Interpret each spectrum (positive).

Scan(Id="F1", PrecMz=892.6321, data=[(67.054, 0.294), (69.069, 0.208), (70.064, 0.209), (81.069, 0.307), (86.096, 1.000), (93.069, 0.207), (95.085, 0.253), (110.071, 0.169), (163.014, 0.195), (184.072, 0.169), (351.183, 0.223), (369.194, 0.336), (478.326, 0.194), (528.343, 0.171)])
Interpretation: Fragments with one fitting formula: 110.071 C5H8N3+, 95.085 C7H11+, 93.069 C7H9+, 86.096 C5H12N+, 81.069 C6H9+, 70.064 C4H8N+, 69.069 C5H9+, 67.054 C5H7+. Retention time: 14.2 min.

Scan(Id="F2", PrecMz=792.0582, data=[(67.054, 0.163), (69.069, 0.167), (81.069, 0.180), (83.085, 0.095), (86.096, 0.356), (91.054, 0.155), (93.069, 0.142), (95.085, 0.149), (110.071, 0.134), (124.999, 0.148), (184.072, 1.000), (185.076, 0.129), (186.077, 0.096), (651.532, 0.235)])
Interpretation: Fragments with one fitting formula: 110.071 C5H8N3+, 95.085 C7H11+, 93.069 C7H9+, 91.054 C7H7+, 86.096 C5H12N+, 83.085 C6H11+, 81.069 C6H9+, 69.069 C5H9+, 67.054 C5H7+. Retention time: 14.3 min.

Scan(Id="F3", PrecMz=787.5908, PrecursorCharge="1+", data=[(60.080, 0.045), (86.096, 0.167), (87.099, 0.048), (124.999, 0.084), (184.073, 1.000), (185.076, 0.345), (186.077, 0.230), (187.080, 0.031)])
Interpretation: Tentative composition C41H85N2NaO8P+. This ion alone may not settle the call. Retention time: 14.3 min.
Assigned peaks: 60.080: C3H10N+; 86.096: C5H12N+

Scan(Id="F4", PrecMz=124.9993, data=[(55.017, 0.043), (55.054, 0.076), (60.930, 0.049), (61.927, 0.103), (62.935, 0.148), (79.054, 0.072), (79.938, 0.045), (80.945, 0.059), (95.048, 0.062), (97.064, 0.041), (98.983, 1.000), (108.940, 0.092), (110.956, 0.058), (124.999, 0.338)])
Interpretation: Not annotated. Retention time: 14.3 min.

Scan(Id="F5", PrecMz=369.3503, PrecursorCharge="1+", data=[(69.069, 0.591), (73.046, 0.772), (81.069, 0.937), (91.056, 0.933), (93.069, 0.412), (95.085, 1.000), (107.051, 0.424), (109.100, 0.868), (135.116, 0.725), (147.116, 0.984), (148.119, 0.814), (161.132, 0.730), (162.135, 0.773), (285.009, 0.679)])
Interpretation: Ion formula C27H45+; adduct and structure open. Likely class: Steroids and steroid derivatives. A better scan would help confirm this. Retention time: 14.3 min.
Assigned peaks: 69.069: C5H9+; 81.069: C6H9+; 93.069: C7H9+; 95.085: C7H11+; 109.100: C8H13+; 135.116: C10H15+; 147.116: C11H15+; 161.132: C12H17+

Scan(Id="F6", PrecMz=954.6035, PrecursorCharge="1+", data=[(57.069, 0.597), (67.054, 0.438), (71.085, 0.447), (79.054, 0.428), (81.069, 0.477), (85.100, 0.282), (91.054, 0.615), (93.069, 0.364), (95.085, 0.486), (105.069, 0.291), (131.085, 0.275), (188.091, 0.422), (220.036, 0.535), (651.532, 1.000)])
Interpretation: [M+H]+ of C51H88NO13P; a weak lead is CCC=CCC=CCC=CCC=CCC=CCC=CCCC(=O)OC(COC(=O)CCCCCCCCCCCCCCCCC)COP(=O)(O)OCCNCC1(O)OCC(O)C(O)C1O or something close to it. Retention time: 14.4 min.
Assigned peaks: 57.069: C4H9+; 67.054: C5H7+; 71.085: C5H11+; 79.054: C6H7+; 81.069: C6H9+; 85.100: C6H13+; 91.054: C7H7+; 93.069: C7H9+; 95.085: C7H11+; 105.069: C8H9+; 131.085: C10H11+; 188.091: C8H14NO4+; 220.036: C7H11NO5P+; 651.532: C43H71O4+
Chance of each structure for C51H88NO13P [M+H]+: CCC=CCC=CCC=CCC=CCC=CCC=CCCC(=O)OC(COC(=O)CCCCCCCCCCCCCCCCC)COP(=O)(O)OCCNCC1(O)OCC(O)C(O)C1O, p=26%; something else, p=74%

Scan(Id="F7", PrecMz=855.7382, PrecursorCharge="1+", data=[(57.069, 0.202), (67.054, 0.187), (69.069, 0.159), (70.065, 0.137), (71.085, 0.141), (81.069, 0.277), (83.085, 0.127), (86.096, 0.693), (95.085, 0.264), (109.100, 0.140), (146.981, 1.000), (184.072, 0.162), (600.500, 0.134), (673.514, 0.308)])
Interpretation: Fragments with one fitting formula: 109.100 C8H13+, 95.085 C7H11+, 86.096 C5H12N+, 83.085 C6H11+, 81.069 C6H9+, 71.085 C5H11+, 70.065 C4H8N+, 69.069 C5H9+, 67.054 C5H7+, 57.069 C4H9+. Retention time: 14.4 min.

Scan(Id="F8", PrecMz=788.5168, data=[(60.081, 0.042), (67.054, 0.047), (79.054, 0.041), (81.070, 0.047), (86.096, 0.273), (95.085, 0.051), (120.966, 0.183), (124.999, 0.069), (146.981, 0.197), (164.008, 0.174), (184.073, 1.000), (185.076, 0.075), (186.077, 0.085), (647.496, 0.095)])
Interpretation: Tentative composition C43H76NNaO8P+. Retention time: 14.4 min.
Assigned peaks: 60.081: C3H10N+; 67.054: C5H7+; 79.054: C6H7+; 81.070: C6H9+; 86.096: C5H12N+; 95.085: C7H11+; 146.981: C2H5NaO4P+; 164.008: C2H8NNaO4P+

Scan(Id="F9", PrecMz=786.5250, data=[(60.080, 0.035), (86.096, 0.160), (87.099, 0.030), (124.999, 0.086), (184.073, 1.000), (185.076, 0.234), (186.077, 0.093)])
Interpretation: Probably PC 34:4;O2, C42H76NO10P, as [M+H]+. Retention time: 14.4 min.
Assigned peaks: 86.096: C5H12N+; 124.999: C2H6O4P+; 184.073: C5H15NO4P+

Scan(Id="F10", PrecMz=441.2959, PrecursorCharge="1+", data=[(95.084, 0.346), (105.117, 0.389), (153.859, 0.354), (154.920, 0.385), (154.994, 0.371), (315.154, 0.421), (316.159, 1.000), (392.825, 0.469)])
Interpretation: Tentative composition C26H42NaO4+. Some main peaks are unassigned, so the spectrum may be mixed. Retention time: 14.4 min.

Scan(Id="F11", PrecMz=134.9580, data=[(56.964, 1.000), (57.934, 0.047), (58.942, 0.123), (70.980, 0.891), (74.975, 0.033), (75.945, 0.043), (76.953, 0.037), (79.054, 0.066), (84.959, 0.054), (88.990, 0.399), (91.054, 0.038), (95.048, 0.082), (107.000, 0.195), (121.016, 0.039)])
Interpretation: No confident match or formula. Retention time: 14.4 min.

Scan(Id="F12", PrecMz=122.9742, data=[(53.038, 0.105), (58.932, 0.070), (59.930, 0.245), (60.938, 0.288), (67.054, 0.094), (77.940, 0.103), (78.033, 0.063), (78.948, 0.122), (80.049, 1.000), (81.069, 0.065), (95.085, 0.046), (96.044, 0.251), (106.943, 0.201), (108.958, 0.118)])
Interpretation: Unknown. Retention time: 14.4 min.

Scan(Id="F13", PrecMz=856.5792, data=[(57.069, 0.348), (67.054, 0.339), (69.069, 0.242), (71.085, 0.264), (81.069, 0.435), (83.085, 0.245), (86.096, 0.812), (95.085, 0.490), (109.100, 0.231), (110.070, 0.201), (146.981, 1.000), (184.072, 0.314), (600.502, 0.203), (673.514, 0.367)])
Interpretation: Probably PC 40:6, C48H84NO8P, as [M+Na]+. Retention time: 14.4 min.
Assigned peaks: 57.069: C4H9+; 67.054: C5H7+; 69.069: C5H9+; 71.085: C5H11+; 81.069: C6H9+; 83.085: C6H11+; 86.096: C5H12N+; 95.085: C7H11+; 109.100: C8H13+; 146.981: C2H5NaO4P+

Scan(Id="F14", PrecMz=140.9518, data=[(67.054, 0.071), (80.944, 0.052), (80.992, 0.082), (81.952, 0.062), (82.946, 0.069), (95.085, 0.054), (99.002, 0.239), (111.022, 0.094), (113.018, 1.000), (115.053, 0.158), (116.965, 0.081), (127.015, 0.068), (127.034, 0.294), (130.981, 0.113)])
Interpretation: No confident match or formula. Retention time: 14.4 min.

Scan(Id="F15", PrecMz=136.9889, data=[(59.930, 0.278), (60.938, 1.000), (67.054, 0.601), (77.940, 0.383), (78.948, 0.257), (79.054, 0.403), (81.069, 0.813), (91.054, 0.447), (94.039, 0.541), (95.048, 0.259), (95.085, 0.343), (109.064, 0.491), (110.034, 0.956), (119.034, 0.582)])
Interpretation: Unassigned. Retention time: 14.4 min.

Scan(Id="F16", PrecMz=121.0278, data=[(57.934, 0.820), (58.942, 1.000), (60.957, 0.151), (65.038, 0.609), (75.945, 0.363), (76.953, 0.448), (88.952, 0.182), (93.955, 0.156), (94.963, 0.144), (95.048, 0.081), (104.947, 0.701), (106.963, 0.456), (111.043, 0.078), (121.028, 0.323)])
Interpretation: Tentative composition C7H5O2+. Some main peaks are unassigned, so the spectrum may be mixed. Retention time: 14.4 min.

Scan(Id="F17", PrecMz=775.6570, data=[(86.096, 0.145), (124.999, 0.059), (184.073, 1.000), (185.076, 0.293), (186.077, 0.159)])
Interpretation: A weak lead: SM 39:1;O2, C44H89N2O6P, [M+H]+. The selected precursor is its M+2 isotope peak. Retention time: 14.5 min.

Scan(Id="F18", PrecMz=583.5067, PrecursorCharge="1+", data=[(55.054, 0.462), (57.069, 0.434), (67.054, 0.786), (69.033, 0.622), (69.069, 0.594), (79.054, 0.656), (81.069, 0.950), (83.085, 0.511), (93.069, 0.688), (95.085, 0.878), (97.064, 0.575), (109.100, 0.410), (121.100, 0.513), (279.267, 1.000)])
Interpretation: Tentative composition C39H67O3+. Retention time: 14.5 min.
Assigned peaks: 55.054: C4H7+; 57.069: C4H9+; 67.054: C5H7+; 69.033: C4H5O+; 69.069: C5H9+; 79.054: C6H7+; 81.069: C6H9+; 83.085: C6H11+; 93.069: C7H9+; 95.085: C7H11+; 97.064: C6H9O+; 109.100: C8H13+; 121.100: C9H13+; 279.267: C19H35O+

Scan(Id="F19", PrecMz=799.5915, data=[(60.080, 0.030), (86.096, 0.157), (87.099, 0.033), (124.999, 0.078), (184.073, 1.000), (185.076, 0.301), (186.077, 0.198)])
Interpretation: Tentative composition C42H85N2NaO8P+. This ion alone may not settle the call. Retention time: 14.5 min.
Assigned peaks: 86.096: C5H12N+

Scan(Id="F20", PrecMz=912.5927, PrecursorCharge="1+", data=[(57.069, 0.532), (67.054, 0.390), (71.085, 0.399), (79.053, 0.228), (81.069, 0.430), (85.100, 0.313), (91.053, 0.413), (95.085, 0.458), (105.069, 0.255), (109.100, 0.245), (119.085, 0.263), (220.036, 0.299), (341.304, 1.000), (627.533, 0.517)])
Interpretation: Tentative composition C49H87NO12P+. Retention time: 14.5 min.
Assigned peaks: 57.069: C4H9+; 67.054: C5H7+; 71.085: C5H11+; 79.053: C6H7+; 81.069: C6H9+; 85.100: C6H13+; 91.053: C7H7+; 95.085: C7H11+; 105.069: C8H9+; 109.100: C8H13+; 119.085: C9H11+; 220.036: C7H11NO5P+
Chance of each structure for C49H88NO13P [M+H-H2O]+: CCCCCC=CCC=CCC=CCC=CCCCC(=O)OC(COC(=O)CCCCCCCCCCCCCCCCC)COP(=O)(O)OCCNCC1(O)OCC(O)C(O)C1O, p=29%; something else, p=71%

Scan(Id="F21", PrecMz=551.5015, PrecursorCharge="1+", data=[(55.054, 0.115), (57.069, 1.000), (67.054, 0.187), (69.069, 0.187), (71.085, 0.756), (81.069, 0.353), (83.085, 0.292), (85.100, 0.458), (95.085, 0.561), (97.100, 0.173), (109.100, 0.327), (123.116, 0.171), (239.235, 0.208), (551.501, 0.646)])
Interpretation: Tentative composition C35H67O4+. Retention time: 14.5 min.
Assigned peaks: 55.054: C4H7+; 57.069: C4H9+; 67.054: C5H7+; 69.069: C5H9+; 71.085: C5H11+; 81.069: C6H9+; 83.085: C6H11+; 85.100: C6H13+; 95.085: C7H11+; 97.100: C7H13+; 109.100: C8H13+; 123.116: C9H15+; 239.235: C16H31O+; 551.501: precursor

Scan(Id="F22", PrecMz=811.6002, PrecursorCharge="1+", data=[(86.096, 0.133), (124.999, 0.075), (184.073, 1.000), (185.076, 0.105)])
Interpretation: Probably PC 38:4, C46H84NO8P, as [M+H]+. The selected precursor is its M+1 isotope peak. Retention time: 14.5 min.

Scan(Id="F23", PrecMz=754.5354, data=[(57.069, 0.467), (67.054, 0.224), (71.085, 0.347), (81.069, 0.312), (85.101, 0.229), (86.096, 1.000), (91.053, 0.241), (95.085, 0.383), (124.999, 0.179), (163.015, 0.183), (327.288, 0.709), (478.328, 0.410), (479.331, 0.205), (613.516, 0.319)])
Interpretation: Ion formula C42H77NO8P+; adduct and structure open. A better scan would help confirm this. Retention time: 14.5 min.
Assigned peaks: 57.069: C4H9+; 67.054: C5H7+; 71.085: C5H11+; 81.069: C6H9+; 85.101: C6H13+; 86.096: C5H12N+; 91.053: C7H7+; 95.085: C7H11+; 124.999: C2H6O4P+; 163.015: C5H8O4P+; 613.516: C40H69O4+

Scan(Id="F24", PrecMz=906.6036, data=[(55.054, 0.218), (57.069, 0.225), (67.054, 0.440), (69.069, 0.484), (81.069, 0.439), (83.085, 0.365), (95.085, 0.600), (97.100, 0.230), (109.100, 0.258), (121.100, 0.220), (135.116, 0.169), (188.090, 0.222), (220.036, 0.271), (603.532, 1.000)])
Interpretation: [M+H]+ of C47H88NO13P; a weak lead is CCCCCC=CCC=CCCCCCCCC(=O)OC(COC(=O)CCCCCCCCCCCCCCCCC)COP(=O)(O)OCCNCC1(O)OCC(O)C(O)C1O or something close to it. Likely class: Glycerophospholipids. Retention time: 14.5 min.
Assigned peaks: 55.054: C4H7+; 57.069: C4H9+; 67.054: C5H7+; 69.069: C5H9+; 81.069: C6H9+; 83.085: C6H11+; 95.085: C7H11+; 97.100: C7H13+; 109.100: C8H13+; 121.100: C9H13+; 135.116: C10H15+; 188.090: C8H14NO4+; 220.036: C7H11NO5P+; 603.532: C39H71O4+
Chance of each structure for C47H88NO13P [M+H]+: CCCCCC=CCC=CCCCCCCCC(=O)OC(COC(=O)CCCCCCCCCCCCCCCCC)COP(=O)(O)OCCNCC1(O)OCC(O)C(O)C1O, p=70%; something else, p=30%

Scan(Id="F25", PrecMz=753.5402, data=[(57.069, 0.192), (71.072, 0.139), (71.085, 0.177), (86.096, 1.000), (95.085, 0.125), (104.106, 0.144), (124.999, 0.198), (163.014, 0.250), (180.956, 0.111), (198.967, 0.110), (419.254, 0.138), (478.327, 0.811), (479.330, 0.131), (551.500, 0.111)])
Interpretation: Fragments with one fitting formula: 104.106 C5H14NO+, 95.085 C7H11+, 86.096 C5H12N+, 71.085 C5H11+, 57.069 C4H9+. Retention time: 14.5 min.

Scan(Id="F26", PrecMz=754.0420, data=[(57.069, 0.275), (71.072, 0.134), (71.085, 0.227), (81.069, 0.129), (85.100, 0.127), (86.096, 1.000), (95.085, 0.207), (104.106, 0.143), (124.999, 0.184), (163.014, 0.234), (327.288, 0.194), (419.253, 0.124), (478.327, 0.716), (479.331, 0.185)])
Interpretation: Fragments with one fitting formula: 104.106 C5H14NO+, 95.085 C7H11+, 86.096 C5H12N+, 85.100 C6H13+, 81.069 C6H9+, 71.085 C5H11+, 57.069 C4H9+. Retention time: 14.5 min.

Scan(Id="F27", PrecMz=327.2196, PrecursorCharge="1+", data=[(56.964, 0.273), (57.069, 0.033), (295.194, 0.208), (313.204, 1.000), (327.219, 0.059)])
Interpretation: Ranked ion formulas (unconfirmed): C16H31N4OS+ (score 0.12, explains 74%). Retention time: 14.6 min.

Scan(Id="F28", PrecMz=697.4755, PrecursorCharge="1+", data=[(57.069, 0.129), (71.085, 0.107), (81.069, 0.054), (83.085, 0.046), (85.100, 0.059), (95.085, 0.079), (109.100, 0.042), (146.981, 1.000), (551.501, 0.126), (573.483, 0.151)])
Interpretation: Tentative composition C37H71NaO8P+. Retention time: 14.6 min.
Assigned peaks: 57.069: C4H9+; 71.085: C5H11+; 81.069: C6H9+; 83.085: C6H11+; 85.100: C6H13+; 95.085: C7H11+; 109.100: C8H13+; 146.981: C2H5NaO4P+; 551.501: C35H67O4+; 573.483: C35H66NaO4+
Chance of each structure for C37H71O8P [M+Na]+: CCCCCCCCCCCCCCCC(=O)OCC(COP1(=O)OCCO1)OC(=O)CCCCCCCCCCCCCCC, p=49%; something else, p=51%

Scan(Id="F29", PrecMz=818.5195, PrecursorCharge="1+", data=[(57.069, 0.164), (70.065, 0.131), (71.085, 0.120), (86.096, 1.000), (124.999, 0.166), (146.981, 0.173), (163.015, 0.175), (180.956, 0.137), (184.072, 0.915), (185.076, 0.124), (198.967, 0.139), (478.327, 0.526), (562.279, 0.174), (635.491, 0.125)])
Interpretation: Fragments with one fitting formula: 86.096 C5H12N+, 71.085 C5H11+, 70.065 C4H8N+, 57.069 C4H9+. Retention time: 14.6 min.

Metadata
MS platform: Orbitrap Fusion Lumos
Study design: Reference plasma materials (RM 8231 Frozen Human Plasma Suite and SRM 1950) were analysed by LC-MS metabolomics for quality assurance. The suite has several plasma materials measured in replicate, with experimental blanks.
Run type: blank
Method: C18 HSS T3, positive mode
Dataset: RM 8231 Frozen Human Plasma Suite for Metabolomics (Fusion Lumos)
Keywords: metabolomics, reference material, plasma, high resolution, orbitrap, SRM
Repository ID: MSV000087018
